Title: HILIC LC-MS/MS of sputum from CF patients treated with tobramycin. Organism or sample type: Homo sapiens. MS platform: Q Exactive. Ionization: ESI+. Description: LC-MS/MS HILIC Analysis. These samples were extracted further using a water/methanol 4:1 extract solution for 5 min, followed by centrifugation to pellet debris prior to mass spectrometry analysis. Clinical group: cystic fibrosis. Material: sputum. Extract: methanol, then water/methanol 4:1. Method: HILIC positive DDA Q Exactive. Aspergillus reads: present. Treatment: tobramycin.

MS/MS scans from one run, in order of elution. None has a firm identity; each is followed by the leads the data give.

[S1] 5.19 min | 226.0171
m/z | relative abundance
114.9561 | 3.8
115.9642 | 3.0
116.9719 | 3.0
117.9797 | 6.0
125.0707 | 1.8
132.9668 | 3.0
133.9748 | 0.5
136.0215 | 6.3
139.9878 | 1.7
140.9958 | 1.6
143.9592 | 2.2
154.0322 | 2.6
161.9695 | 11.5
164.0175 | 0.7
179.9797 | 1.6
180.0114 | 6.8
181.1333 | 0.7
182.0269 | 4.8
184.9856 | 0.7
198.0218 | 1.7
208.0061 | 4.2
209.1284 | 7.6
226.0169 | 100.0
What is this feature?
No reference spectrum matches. No confident formula. Neutral losses: H2O to 208.0061, CO to 198.0218, CO2 to 182.0269, CH2O2 to 180.0114.

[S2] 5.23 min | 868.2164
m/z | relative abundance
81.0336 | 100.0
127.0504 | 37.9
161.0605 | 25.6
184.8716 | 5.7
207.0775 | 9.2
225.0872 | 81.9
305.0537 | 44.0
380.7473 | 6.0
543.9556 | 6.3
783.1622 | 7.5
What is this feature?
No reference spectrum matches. No confident formula. By mass alone: 127.0504 C5H7N2O2+, 81.0336 C5H5O+.

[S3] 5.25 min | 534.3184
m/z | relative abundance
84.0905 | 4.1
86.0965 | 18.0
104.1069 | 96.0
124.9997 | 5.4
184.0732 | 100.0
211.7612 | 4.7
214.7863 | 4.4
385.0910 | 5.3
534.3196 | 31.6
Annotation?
Likely the lipid PC 18:2 (C26H48NO8P, [M+H]+).
Assigned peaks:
86.0965 C5H12N+
104.1069 C5H14NO+
124.9997 C2H6O4P+
184.0732 C5H15NO4P+
534.3196 C26H49NO8P+ precursor

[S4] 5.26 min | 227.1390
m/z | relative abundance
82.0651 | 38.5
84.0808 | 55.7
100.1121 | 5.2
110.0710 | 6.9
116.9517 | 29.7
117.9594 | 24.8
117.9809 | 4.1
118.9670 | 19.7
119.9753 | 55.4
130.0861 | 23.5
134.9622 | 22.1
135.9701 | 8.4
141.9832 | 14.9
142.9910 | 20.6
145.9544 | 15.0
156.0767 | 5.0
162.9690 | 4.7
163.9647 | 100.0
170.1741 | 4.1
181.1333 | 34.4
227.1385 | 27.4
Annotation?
Ion formula probably C11H19N2O3+. Another ion of the same compound would help confirm this. Much of the strong signal is not assigned to this ion.

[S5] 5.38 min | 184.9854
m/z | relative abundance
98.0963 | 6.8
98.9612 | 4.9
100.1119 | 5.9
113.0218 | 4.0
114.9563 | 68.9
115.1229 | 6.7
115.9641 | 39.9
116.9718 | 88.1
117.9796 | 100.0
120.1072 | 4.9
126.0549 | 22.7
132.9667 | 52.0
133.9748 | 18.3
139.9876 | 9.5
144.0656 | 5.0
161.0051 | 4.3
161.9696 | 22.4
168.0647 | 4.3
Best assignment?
Likely inorganic or metal-containing ion.

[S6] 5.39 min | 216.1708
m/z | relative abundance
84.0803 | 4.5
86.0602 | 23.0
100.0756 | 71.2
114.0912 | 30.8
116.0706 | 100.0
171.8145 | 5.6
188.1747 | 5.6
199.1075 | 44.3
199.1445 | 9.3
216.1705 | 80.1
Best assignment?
Ion formula probably C10H22N3O2+.
Assigned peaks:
84.0803 C5H10N+ (C5H12N2O2 lost)
86.0602 C4H8NO+ (C6H14N2O lost)
100.0756 C5H10NO+ (C5H12N2O lost)
114.0912 C6H12NO+ (C4H10N2O lost)
116.0706 C5H10NO2+ (C5H12N2 lost)
188.1747 C9H22N3O+ (CO lost)
199.1445 C10H19N2O2+ (NH3 lost)
216.1705 C10H22N3O2+ precursor

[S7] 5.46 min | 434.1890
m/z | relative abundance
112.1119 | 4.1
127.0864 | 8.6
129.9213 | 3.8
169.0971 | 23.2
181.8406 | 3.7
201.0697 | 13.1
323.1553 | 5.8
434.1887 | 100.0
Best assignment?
Ion formula probably C17H32N5O4S2+.
Assigned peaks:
112.1119 C7H14N+
127.0864 C6H11N2O+
169.0971 C8H13N2O2+
434.1887 C17H32N5O4S2+ precursor

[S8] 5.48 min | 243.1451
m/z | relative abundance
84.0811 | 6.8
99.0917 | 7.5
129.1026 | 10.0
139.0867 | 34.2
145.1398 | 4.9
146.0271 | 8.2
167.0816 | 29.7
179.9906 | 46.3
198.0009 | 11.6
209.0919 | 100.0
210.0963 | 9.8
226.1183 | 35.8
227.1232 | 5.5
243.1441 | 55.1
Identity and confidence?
The ion is C10H19N4O3+. Much of the strong signal is not assigned to this ion.

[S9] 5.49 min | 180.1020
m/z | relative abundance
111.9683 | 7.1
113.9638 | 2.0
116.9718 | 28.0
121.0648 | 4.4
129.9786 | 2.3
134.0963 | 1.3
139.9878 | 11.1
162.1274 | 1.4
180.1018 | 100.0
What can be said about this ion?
Likely inorganic or metal-containing ion.

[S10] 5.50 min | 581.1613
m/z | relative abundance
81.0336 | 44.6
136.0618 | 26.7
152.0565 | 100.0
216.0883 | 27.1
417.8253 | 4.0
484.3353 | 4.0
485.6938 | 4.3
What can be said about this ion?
[M+H]+ of C20H25N10O9P; a weak lead is Nc1nc2c(ncn2C2CC(O)C(COP(=O)(O)OCC3OC(n4cnc5c(N)ncnc54)CC3O)O2)c(=O)[nH]1 or something close to it. Class: Purine nucleotides.
Assigned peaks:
81.0336 C5H5O+
136.0618 C5H6N5+
152.0565 C5H6N5O+
216.0883 C10H10N5O+
Candidates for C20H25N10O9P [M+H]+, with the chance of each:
Nc1nc2c(ncn2C2CC(O)C(COP(=O)(O)OC3CC(n4cnc5c(N)ncnc54)OC3CO)O2)c(=O)[nH]1 (0.25)
Nc1nc2c(ncn2C2CC(O)C(COP(=O)(O)OCC3OC(n4cnc5c(N)ncnc54)CC3O)O2)c(=O)[nH]1 (0.20)
Nc1nc2c(ncn2C2CC(OP(=O)(O)OCC3OC(n4cnc5c(N)ncnc54)CC3O)C(CO)O2)c(=O)[nH]1 (0.06)
Nc1nc2c(ncn2C2OC(CO)CC2OP(=O)(O)OCC2OC(n3cnc4c(N)ncnc43)CC2O)c(=O)[nH]1 (0.04)
something else (0.45)

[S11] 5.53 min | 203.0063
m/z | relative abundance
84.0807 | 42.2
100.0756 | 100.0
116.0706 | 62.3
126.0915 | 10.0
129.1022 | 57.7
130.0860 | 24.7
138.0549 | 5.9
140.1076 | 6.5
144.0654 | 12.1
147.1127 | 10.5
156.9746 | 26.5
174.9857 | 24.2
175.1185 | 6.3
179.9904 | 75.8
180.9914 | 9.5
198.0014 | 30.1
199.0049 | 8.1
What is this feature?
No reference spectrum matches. No confident formula.

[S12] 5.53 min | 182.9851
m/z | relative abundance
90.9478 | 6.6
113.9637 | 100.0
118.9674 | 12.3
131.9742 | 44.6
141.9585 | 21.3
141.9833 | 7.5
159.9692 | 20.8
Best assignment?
Likely inorganic or metal-containing ion.

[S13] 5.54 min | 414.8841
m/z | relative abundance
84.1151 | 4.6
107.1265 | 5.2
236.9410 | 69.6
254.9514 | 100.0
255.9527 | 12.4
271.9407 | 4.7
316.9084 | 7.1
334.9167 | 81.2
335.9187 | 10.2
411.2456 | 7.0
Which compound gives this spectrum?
Likely inorganic or metal-containing ion.

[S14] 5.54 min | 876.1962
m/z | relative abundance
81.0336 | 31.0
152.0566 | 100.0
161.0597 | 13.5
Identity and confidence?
Ion C30H40N9O18P2+, likely [M+H]+ of C30H39N9O18P2; structure open. Class: Pyrimidine nucleotides.
Assigned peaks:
81.0336 C5H5O+
152.0566 C5H6N5O+
Candidates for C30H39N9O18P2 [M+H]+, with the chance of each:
Cc1cn(C2CC(OP(=O)(O)OCC3OC(n4cc(C)c(=O)[nH]c4=O)CC3OP(=O)(O)OCC3OC(n4cnc5c(=O)[nH]c(N)nc54)CC3O)C(CO)O2)c(=O)[nH]c1=O (0.16)
Cc1cn(C2CC(O)C(COP(=O)(O)OC3CC(n4cnc5c(=O)[nH]c(N)nc54)OC3COP(=O)(O)OC3CC(n4cc(C)c(=O)[nH]c4=O)OC3CO)O2)c(=O)[nH]c1=O (0.12)
Cc1cn(C2CC(O)C(COP(=O)(O)OC3CC(n4cc(C)c(=O)[nH]c4=O)OC3COP(=O)(O)OC3CC(n4cnc5c(=O)[nH]c(N)nc54)OC3CO)O2)c(=O)[nH]c1=O (in silico) (0.03)
something else (0.69)

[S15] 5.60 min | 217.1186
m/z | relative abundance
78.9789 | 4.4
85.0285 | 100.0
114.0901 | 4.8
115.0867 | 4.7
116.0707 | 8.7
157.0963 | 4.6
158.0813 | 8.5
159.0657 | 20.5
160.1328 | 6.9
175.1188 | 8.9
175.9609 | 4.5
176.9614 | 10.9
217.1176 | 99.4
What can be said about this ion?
Ion formula probably C9H17N2O4+. A better scan would help confirm this.
Assigned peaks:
85.0285 C4H5O2+ (C5H12N2O2 lost)
115.0867 C5H11N2O+ (C4H6O3 lost)
116.0707 C5H10NO2+ (C4H7NO2 lost)
157.0963 C7H13N2O2+ (C2H4O2 lost)
158.0813 C7H12NO3+ (C2H5NO lost)
159.0657 C7H11O4+ (C2H6N2 lost)
217.1176 C9H17N2O4+ precursor
Candidates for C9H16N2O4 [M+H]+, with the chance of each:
2,5-Bis(acetylamino)pentanoic acid, CC(=O)NCCCC(NC(C)=O)C(=O)O (0.23)
something else (0.77)

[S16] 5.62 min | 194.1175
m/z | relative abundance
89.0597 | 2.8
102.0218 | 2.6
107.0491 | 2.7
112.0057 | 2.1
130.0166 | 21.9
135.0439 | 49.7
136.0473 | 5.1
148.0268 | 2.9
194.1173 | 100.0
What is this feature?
Ion formula probably C11H16NO2+.
Assigned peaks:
107.0491 C7H7O+ (C4H9NO lost)
135.0439 C8H7O2+ (C3H9N lost)
194.1173 C11H16NO2+ precursor
Candidates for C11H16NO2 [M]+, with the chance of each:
(4-carboxyphenyl)methyl-trimethylazanium, C[N+](C)(C)Cc1ccc(C(=O)O)cc1 (0.26)
something else (0.74)

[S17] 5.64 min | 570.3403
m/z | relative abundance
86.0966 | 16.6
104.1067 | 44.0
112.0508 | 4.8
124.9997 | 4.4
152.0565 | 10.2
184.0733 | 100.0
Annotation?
A weak lead: LPC 18:1;O3, C26H52NO10P, [M+H]+.
Assigned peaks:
86.0966 C5H12N+
104.1067 C5H14NO+
124.9997 C2H6O4P+
184.0733 C5H15NO4P+

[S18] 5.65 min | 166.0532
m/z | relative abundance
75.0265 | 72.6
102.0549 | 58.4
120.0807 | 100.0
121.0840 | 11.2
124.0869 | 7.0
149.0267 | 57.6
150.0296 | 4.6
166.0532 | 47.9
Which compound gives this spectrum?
Ion formula probably C5H12NO3S+.
Assigned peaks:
75.0265 C3H7S+ (C2H5NO3 lost)
102.0549 C4H8NO2+ (CH4OS lost)
149.0267 C5H9O3S+ (NH3 lost)
166.0532 C5H12NO3S+ precursor

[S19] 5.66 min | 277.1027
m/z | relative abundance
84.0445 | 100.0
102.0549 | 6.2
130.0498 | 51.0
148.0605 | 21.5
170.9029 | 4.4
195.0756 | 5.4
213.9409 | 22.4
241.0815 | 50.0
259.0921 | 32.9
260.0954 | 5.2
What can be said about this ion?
[M+H]+ of C10H16N2O7; a weak lead is Glu-glu, NC(CCC(=O)O)C(=O)NC(CCC(=O)O)C(=O)O or something close to it.
Assigned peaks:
84.0445 C4H6NO+ (C6H11NO6 lost)
102.0549 C4H8NO2+ (C6H9NO5 lost)
130.0498 C5H8NO3+ (C5H9NO4 lost)
148.0605 C5H10NO4+ (C5H7NO3 lost)
195.0756 C9H11N2O3+ (CH6O4 lost)
241.0815 C10H13N2O5+ (2 H2O lost)
259.0921 C10H15N2O6+ (H2O lost)
Candidates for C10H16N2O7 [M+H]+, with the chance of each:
Glu-glu, NC(CCC(=O)O)C(=O)NC(CCC(=O)O)C(=O)O (0.63)
.gamma.-Glutamyl-L-glutamic Acid, NC(CCC(=O)NC(CCC(=O)O)C(=O)O)C(=O)O (0.03)
something else (0.34)
